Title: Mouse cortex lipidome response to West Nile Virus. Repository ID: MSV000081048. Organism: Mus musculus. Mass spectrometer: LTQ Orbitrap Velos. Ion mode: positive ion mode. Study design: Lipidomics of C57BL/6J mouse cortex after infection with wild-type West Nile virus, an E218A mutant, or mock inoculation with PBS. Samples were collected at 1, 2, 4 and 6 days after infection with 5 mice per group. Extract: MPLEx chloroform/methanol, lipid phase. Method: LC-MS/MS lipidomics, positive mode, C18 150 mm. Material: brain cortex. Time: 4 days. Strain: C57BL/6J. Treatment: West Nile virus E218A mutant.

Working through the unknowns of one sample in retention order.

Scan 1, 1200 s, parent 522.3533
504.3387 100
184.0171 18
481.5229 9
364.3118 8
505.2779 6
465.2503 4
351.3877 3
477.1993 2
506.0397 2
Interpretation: Ion formula C26H53NO7P+; adduct and structure open. This scan alone may not settle the call.

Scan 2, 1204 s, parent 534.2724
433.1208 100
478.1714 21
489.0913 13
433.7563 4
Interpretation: Tentative composition C34H36N3O3+. This scan alone may not settle the call. Some main peaks are unassigned, so the spectrum may be mixed.

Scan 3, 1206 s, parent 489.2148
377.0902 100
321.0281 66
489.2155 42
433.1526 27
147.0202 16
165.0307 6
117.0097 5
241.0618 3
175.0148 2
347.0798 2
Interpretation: Precursor loses C4H8 to 433.1526. Candidate ion formulas, none certain: C23H39O7P2+ (score 0.34, explains 100%). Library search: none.
